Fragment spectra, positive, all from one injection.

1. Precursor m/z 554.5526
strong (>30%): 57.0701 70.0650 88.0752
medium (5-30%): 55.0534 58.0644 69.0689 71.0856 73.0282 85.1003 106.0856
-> Tentative composition C35H72NO3+. (p = 0.88). It comes off at 3.1 min.

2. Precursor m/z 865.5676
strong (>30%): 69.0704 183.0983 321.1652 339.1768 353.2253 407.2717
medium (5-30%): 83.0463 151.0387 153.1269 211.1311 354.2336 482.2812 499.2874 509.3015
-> Small ions: 69.0704 C5H9+. No formula scored well. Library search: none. It comes off at 3.1 min.

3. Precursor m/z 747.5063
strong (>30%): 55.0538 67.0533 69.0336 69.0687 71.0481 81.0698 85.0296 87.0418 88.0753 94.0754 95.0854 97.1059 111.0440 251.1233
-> Small ions: 95.0854 C7H11+, 88.0753 C4H10NO+, 85.0296 C4H5O2+, 81.0698 C6H9+, 69.0687 C5H9+, 55.0538 C4H7+. No formula scored well. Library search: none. It comes off at 3.0 min.

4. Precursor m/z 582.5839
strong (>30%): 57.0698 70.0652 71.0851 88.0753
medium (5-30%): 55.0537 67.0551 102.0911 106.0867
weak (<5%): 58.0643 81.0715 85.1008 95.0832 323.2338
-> Small ions: 106.0867 C4H12NO2+, 88.0753 C4H10NO+, 71.0851 C5H11+, 70.0652 C4H8N+, 67.0551 C5H7+, 57.0698 C4H9+, 55.0537 C4H7+. Possible markers: 70.0652 (proline immonium). Candidate ion formulas, none certain: C37H76NO3+ 0.31. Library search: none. It comes off at 2.9 min.

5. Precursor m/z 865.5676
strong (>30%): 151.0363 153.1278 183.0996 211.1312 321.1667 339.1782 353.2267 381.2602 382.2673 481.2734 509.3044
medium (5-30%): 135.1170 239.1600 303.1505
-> Small ions: 135.1170 C10H15+. No formula scored well. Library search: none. It comes off at 3.1 min.

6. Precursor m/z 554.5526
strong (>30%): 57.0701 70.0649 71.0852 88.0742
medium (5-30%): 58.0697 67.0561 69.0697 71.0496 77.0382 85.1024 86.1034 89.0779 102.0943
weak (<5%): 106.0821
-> Tentative composition C35H72NO3+. (p = 0.88). It comes off at 3.1 min.

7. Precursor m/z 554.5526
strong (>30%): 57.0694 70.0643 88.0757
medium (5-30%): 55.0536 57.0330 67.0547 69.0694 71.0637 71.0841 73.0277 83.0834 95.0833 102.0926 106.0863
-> Tentative composition C35H72NO3+. (p = 0.88). It comes off at 3.1 min.

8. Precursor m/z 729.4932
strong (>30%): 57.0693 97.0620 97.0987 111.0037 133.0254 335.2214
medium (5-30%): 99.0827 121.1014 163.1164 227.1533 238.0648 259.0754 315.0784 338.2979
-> Small ions: 121.1014 C9H13+, 57.0693 C4H9+. No formula scored well. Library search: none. It comes off at 3.0 min.

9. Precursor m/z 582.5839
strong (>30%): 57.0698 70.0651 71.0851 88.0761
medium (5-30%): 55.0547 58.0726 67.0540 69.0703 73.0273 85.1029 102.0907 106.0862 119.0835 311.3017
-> Small ions: 106.0862 C4H12NO2+, 88.0761 C4H10NO+, 73.0273 C3H5O2+, 71.0851 C5H11+, 70.0651 C4H8N+, 69.0703 C5H9+, 57.0698 C4H9+, 55.0547 C4H7+. Possible markers: 70.0651 (proline immonium). Candidate ion formulas, none certain: C37H76NO3+ 0.43. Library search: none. It comes off at 3.1 min.

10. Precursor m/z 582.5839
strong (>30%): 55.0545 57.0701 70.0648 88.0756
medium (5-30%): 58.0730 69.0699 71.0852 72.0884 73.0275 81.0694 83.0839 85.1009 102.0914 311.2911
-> Small ions: 88.0756 C4H10NO+, 85.1009 C6H13+, 83.0839 C6H11+, 71.0852 C5H11+, 70.0648 C4H8N+, 69.0699 C5H9+, 57.0701 C4H9+, 55.0545 C4H7+. Possible markers: 70.0648 (proline immonium). Candidate ion formulas, none certain: C37H76NO3+ 0.39. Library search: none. It comes off at 3.0 min.

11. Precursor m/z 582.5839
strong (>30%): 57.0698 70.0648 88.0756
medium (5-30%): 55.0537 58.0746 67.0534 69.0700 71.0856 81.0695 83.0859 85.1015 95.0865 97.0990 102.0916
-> Small ions: 88.0756 C4H10NO+, 85.1015 C6H13+, 83.0859 C6H11+, 71.0856 C5H11+, 70.0648 C4H8N+, 69.0700 C5H9+, 57.0698 C4H9+, 55.0537 C4H7+. Possible markers: 70.0648 (proline immonium). Candidate ion formulas, none certain: C37H76NO3+ 0.32. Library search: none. It comes off at 3.1 min.

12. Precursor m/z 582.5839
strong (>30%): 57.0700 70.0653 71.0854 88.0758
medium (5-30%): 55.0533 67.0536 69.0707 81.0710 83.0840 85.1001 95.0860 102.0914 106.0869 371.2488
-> Small ions: 95.0860 C7H11+, 88.0758 C4H10NO+, 85.1001 C6H13+, 83.0840 C6H11+, 71.0854 C5H11+, 70.0653 C4H8N+, 69.0707 C5H9+, 57.0700 C4H9+. Possible markers: 70.0653 (proline immonium). Candidate ion formulas, none certain: C37H76NO3+ 0.44. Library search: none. It comes off at 3.0 min.

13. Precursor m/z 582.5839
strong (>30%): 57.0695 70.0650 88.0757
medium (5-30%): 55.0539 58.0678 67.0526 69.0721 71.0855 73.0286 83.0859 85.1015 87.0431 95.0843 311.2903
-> Small ions: 88.0757 C4H10NO+, 85.1015 C6H13+, 83.0859 C6H11+, 73.0286 C3H5O2+, 71.0855 C5H11+, 70.0650 C4H8N+, 57.0695 C4H9+, 55.0539 C4H7+. Possible markers: 70.0650 (proline immonium). Candidate ion formulas, none certain: C37H76NO3+ 0.37. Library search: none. It comes off at 3.0 min.

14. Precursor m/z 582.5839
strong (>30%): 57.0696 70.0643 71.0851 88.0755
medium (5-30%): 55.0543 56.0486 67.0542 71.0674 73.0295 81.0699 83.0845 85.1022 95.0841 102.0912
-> Small ions: 88.0755 C4H10NO+, 81.0699 C6H9+, 73.0295 C3H5O2+, 71.0851 C5H11+, 70.0643 C4H8N+, 67.0542 C5H7+, 57.0696 C4H9+, 55.0543 C4H7+. Possible markers: 70.0643 (proline immonium). Candidate ion formulas, none certain: C37H76NO3+ 0.39. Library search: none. It comes off at 3.1 min.

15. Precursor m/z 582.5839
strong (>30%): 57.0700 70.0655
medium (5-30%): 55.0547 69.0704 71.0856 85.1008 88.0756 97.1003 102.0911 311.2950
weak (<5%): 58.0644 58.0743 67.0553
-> Small ions: 97.1003 C7H13+, 88.0756 C4H10NO+, 85.1008 C6H13+, 71.0856 C5H11+, 70.0655 C4H8N+, 69.0704 C5H9+, 57.0700 C4H9+, 55.0547 C4H7+. Possible markers: 70.0655 (proline immonium). Candidate ion formulas, none certain: C37H76NO3+ 0.39. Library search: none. It comes off at 3.0 min.

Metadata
Organism or sample type: Antarctic bacteria
Acquired on: Agilent QTOF
Study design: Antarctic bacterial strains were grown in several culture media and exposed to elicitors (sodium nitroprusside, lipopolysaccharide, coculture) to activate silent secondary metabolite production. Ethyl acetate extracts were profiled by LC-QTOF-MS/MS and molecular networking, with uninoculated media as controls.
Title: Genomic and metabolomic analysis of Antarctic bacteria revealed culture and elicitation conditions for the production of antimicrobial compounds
Keywords: Metabolome, Antarctic, Bacteria
